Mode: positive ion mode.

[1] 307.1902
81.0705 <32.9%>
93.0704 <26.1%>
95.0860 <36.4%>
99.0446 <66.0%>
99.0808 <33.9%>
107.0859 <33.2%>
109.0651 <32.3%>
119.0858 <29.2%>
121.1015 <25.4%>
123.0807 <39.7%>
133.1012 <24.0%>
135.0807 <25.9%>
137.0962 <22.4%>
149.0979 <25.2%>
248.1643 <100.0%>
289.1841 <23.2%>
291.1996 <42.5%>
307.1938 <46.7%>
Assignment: Tentative composition C18H27O4+. Eluted at 236 s.
Peak assignments: 81.0705 C6H9+; 93.0704 C7H9+; 95.0860 C7H11+; 99.0446 C5H7O2+; 99.0808 C6H11O+; 107.0859 C8H11+; 109.0651 C7H9O+ (C11H18O3 lost); 119.0858 C9H11+ (C9H16O4 lost); 121.1015 C9H13+ (C9H14O4 lost); 123.0807 C8H11O+ (C10H16O3 lost); 133.1012 C10H13+ (C8H14O4 lost); 137.0962 C9H13O+ (C9H14O3 lost); 307.1938 C18H27O4+ precursor

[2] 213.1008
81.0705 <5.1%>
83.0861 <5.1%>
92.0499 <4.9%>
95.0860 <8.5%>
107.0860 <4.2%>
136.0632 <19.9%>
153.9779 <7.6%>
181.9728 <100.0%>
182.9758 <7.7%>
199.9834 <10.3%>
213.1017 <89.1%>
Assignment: The ion is C13H13N2O+. Much of the strong signal is not assigned to this ion. Eluted at 226 s.

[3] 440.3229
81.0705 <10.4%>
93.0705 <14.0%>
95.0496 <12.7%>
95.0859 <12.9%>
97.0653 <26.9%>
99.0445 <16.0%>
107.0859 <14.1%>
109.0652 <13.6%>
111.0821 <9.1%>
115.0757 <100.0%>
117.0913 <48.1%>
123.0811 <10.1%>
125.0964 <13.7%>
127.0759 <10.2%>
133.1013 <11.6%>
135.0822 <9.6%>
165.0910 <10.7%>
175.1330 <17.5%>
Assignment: Likely formula C21H42O8 ([M+NH4]+, ion C21H46NO8+). Eluted at 222 s.
Peak assignments: 81.0705 C6H9+; 93.0705 C7H9+; 95.0496 C6H7O+; 95.0859 C7H11+; 97.0653 C6H9O+; 99.0445 C5H7O2+; 107.0859 C8H11+; 109.0652 C7H9O+; 115.0757 C6H11O2+; 117.0913 C6H13O2+; 123.0811 C8H11O+; 125.0964 C8H13O+; 127.0759 C7H11O2+; 133.1013 C10H13+; 165.0910 C10H13O2+; 175.1330 C9H19O3+

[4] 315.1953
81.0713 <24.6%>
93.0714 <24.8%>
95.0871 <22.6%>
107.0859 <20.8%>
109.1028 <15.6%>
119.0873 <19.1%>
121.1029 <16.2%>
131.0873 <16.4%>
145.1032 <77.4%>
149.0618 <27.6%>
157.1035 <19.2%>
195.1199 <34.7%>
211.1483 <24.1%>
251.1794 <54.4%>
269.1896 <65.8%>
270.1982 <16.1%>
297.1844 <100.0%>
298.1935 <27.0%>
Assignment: Losses from the precursor: H2O to 297.1844, CH2O2 to 269.1896, CH2O2 + H2O to 251.1794. Low-mass fragments fit 107.0859 C8H11+. Formula: undetermined. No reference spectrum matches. Eluted at 230 s.

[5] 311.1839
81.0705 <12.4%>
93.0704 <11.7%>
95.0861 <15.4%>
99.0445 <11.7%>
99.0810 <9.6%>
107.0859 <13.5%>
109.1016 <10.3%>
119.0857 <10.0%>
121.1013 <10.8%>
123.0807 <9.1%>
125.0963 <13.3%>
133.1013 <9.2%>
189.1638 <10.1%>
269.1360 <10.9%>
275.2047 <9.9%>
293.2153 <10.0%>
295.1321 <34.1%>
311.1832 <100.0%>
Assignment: Low-mass fragments fit 133.1013 C10H13+, 125.0963 C8H13O+, 123.0807 C8H11O+, 121.1013 C9H13+, 119.0857 C9H11+, 109.1016 C8H13+, 107.0859 C8H11+, 99.0810 C6H11O+, 99.0445 C5H7O2+, 95.0861 C7H11+, 93.0704 C7H9+, 81.0705 C6H9+. Formula: undetermined. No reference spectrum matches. Eluted at 235 s.

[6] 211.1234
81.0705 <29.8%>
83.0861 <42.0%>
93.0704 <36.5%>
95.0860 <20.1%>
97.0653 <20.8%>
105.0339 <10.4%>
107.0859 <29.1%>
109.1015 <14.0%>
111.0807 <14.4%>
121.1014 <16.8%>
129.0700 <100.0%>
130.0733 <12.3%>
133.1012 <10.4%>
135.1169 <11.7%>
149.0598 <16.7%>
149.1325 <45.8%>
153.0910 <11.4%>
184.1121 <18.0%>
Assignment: Tentative composition C14H15N2+. Another ion of the same compound would help confirm this. Eluted at 238 s.
Peak assignments: 81.0705 C6H9+ (C8H6N2 lost); 83.0861 C6H11+ (C8H4N2 lost); 93.0704 C7H9+ (C7H6N2 lost); 95.0860 C7H11+ (C7H4N2 lost); 107.0859 C8H11+ (C6H4N2 lost); 129.0700 C10H9+ (C4H6N2 lost); 133.1012 C10H13+ (C4H2N2 lost); 184.1121 C13H14N+ (HCN lost)

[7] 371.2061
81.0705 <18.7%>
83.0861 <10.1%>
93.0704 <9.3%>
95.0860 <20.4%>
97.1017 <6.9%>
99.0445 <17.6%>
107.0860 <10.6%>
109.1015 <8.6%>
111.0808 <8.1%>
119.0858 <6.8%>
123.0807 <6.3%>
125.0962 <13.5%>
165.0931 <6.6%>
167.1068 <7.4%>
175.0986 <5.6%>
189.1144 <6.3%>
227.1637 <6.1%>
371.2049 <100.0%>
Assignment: Formula candidates: C19H31O7+, score 0.72. If C19H31O7+: fragment formulas: 227.1637 C13H23O3+, 167.1068 C10H15O2+, 125.0962 C8H13O+, 123.0807 C8H11O+, 119.0858 C9H11+, 111.0808 C7H11O+, 109.1015 C8H13+, 107.0860 C8H11+, 99.0445 C5H7O2+, 97.1017 C7H13+, 95.0860 C7H11+, 93.0704 C7H9+, 83.0861 C6H11+, 81.0705 C6H9+. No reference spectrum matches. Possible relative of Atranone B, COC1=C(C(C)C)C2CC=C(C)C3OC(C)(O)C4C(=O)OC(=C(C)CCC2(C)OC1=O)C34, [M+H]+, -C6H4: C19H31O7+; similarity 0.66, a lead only. Eluted at 227 s.

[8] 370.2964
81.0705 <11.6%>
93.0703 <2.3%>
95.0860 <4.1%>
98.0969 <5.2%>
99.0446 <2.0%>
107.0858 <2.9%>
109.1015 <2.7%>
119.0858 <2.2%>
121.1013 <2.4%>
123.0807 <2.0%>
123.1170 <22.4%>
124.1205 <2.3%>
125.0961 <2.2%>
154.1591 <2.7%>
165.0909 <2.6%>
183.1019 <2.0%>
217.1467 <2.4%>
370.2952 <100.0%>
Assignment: Tentative composition C21H40NO4+. Eluted at 234 s.
Peak assignments: 81.0705 C6H9+; 93.0703 C7H9+; 95.0860 C7H11+; 98.0969 C6H12N+; 99.0446 C5H7O2+; 107.0858 C8H11+; 109.1015 C8H13+; 119.0858 C9H11+; 121.1013 C9H13+; 123.0807 C8H11O+; 123.1170 C9H15+; 125.0961 C8H13O+; 154.1591 C10H20N+; 165.0909 C10H13O2+; 183.1019 C10H15O3+ (C11H25NO lost); 370.2952 C21H40NO4+ precursor

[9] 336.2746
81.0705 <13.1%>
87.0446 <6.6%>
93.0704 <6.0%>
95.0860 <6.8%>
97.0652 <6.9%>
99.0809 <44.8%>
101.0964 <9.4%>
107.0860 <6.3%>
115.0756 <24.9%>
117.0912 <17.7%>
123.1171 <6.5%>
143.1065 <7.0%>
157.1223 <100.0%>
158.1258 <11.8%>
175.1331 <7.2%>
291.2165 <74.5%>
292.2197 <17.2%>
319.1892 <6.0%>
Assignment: Tentative composition C17H38NO5+. The call may need more than this one scan. Eluted at 225 s.
Peak assignments: 81.0705 C6H9+; 87.0446 C4H7O2+; 93.0704 C7H9+; 95.0860 C7H11+; 97.0652 C6H9O+; 99.0809 C6H11O+; 101.0964 C6H13O+; 107.0860 C8H11+; 115.0756 C6H11O2+; 117.0912 C6H13O2+; 123.1171 C9H15+; 143.1065 C8H15O2+ (C9H23NO3 lost); 157.1223 C9H17O2+ (C8H21NO3 lost); 175.1331 C9H19O3+ (C8H19NO2 lost); 291.2165 C15H31O5+ (C2H7N lost)

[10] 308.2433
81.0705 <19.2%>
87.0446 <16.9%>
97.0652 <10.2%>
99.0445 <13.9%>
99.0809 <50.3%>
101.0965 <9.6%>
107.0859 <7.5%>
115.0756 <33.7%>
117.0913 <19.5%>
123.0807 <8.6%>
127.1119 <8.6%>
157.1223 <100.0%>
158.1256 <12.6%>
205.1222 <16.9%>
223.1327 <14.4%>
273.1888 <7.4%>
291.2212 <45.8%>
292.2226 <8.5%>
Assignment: Likely formula C15H30O5 ([M+NH4]+, ion C15H34NO5+). Eluted at 225 s.
Peak assignments: 81.0705 C6H9+; 87.0446 C4H7O2+; 97.0652 C6H9O+; 99.0445 C5H7O2+; 99.0809 C6H11O+; 101.0965 C6H13O+; 107.0859 C8H11+; 115.0756 C6H11O2+ (C9H23NO3 lost); 117.0913 C6H13O2+ (C9H21NO3 lost); 123.0807 C8H11O+ (C7H23NO4 lost); 127.1119 C8H15O+ (C7H19NO4 lost); 157.1223 C9H17O2+ (C6H17NO3 lost)

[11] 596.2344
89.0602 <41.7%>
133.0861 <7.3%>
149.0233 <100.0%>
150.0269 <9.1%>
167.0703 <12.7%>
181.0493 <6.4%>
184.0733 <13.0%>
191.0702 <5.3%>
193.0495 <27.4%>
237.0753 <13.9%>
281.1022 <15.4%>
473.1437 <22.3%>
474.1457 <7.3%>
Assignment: Likely formula C28H34O13 ([M+NH4]+, ion C28H38NO13+). Eluted at 222 s.
Peak assignments: 89.0602 C4H9O2+; 133.0861 C6H13O3+; 149.0233 C8H5O3+; 167.0703 C9H11O3+; 181.0493 C9H9O4+; 184.0733 C9H12O4+•; 191.0702 C11H11O3+; 193.0495 C10H9O4+; 237.0753 C12H13O5+; 281.1022 C14H17O6+

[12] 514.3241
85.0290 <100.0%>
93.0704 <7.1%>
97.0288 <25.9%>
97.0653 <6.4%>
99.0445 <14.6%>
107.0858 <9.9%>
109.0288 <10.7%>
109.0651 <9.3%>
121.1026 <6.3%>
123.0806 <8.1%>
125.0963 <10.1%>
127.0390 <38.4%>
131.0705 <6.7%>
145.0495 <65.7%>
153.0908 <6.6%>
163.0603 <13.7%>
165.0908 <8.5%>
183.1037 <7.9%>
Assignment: Tentative composition C23H48NO11+. Eluted at 236 s.
Peak assignments: 85.0290 C4H5O2+; 93.0704 C7H9+; 97.0288 C5H5O2+; 97.0653 C6H9O+; 99.0445 C5H7O2+; 107.0858 C8H11+; 109.0288 C6H5O2+; 109.0651 C7H9O+; 123.0806 C8H11O+; 125.0963 C8H13O+; 127.0390 C6H7O3+; 131.0705 C6H11O3+; 145.0495 C6H9O4+; 153.0908 C9H13O2+; 163.0603 C6H11O5+; 165.0908 C10H13O2+

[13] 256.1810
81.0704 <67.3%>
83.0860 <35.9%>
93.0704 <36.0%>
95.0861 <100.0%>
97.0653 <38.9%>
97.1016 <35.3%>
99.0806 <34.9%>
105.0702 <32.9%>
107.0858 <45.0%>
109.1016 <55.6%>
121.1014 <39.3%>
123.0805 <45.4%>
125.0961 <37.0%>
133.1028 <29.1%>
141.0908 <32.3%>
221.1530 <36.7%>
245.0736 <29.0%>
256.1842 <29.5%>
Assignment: Low-mass fragments fit 121.1014 C9H13+, 109.1016 C8H13+, 107.0858 C8H11+, 105.0702 C8H9+, 97.1016 C7H13+, 95.0861 C7H11+, 93.0704 C7H9+, 83.0860 C6H11+, 81.0704 C6H9+. Formula candidates: C16H22N3+, score 0.25. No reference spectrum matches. Eluted at 237 s.

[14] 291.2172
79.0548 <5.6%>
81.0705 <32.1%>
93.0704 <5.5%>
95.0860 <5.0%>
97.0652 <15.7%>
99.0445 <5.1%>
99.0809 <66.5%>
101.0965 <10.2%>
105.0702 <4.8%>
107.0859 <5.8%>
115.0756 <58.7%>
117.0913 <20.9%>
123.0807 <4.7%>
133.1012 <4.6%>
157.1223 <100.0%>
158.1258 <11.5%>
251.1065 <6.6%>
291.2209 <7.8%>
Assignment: Formula candidates: C15H31O5+, score 0.63. If right, neutral C15H30O5, [M+H]+. If C15H31O5+: main product ions: 157.1223 C9H17O2+, 133.1012 C10H13+, 123.0807 C8H11O+, 117.0913 C6H13O2+, 115.0756 C6H11O2+, 107.0859 C8H11+, 105.0702 C8H9+, 101.0965 C6H13O+, 99.0809 C6H11O+, 99.0445 C5H7O2+, 97.0652 C6H9O+, 95.0860 C7H11+, 93.0704 C7H9+, 81.0705 C6H9+, 79.0548 C6H7+. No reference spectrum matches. Eluted at 225 s.

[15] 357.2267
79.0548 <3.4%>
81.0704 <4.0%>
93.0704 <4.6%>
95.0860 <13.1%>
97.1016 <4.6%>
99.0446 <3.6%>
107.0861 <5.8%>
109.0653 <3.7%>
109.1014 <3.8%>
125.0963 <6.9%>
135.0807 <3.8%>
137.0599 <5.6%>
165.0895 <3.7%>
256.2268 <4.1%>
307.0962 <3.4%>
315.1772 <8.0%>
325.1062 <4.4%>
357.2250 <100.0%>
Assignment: Low-mass fragments fit 125.0963 C8H13O+, 109.1014 C8H13+, 109.0653 C7H9O+, 107.0861 C8H11+, 99.0446 C5H7O2+, 97.1016 C7H13+, 95.0860 C7H11+, 93.0704 C7H9+, 81.0704 C6H9+, 79.0548 C6H7+. Formula: undetermined. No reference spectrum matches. Eluted at 227 s.

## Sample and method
Source given for the study: environmental samples
MS platform: Q Exactive
Study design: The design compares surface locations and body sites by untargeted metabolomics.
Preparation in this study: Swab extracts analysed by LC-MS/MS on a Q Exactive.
This injection: area: Driver; material: car surface swab
Dataset: MS Human habitat Group 3
